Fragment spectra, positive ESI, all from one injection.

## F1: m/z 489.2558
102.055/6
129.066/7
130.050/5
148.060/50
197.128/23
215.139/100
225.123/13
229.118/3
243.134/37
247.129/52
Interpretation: Small ions: 129.066 C5H9N2O2+, 102.055 C4H8NO2+. Formula: undetermined. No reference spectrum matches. It comes off at 34 s.

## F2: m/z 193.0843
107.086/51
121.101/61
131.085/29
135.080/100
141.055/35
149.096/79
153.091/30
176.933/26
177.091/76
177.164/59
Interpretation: Small ions: 149.096 C10H13O+, 141.055 C7H9O3+, 135.080 C9H11O+, 131.085 C10H11+, 121.101 C9H13+, 107.086 C8H11+. Formula: undetermined. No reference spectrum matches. It comes off at 44 s.

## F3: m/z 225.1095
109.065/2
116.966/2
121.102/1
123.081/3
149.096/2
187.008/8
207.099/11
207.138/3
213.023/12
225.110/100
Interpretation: Formula: undetermined. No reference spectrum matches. It comes off at 40 s.

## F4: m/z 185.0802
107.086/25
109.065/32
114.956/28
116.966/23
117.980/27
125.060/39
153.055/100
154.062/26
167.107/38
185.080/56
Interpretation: Small ions: 153.055 C8H9O3+, 125.060 C7H9O2+, 109.065 C7H9O+, 107.086 C8H11+. Formula: undetermined. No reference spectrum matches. It comes off at 34 s.

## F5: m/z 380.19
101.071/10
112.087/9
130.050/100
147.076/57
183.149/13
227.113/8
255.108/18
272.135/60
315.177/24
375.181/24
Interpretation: Small ions: 147.076 C5H11N2O3+, 130.050 C5H8NO3+, 112.087 C5H10N3+, 101.071 C4H9N2O+. Formula: undetermined. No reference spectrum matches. It comes off at 42 s.

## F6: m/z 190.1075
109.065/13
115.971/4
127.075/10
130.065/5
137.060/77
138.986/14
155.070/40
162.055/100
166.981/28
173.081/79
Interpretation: Small ions: 127.075 C7H11O2+. Formula: undetermined. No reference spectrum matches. It comes off at 36 s.

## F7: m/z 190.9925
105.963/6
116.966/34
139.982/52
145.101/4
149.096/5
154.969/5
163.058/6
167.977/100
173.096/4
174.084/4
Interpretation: Likely inorganic or metal-containing ion. It comes off at 39 s.

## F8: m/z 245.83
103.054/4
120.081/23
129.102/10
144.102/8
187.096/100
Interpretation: Formula: undetermined. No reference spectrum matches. It comes off at 40 s.

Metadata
Listed for the study as a whole: Homo sapiens, Felis catus
MS platform: qExactive
Method: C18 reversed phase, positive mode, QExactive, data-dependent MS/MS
Extract: 70% methanol swab extract
Study: Fermentation Festival Samples GNPS
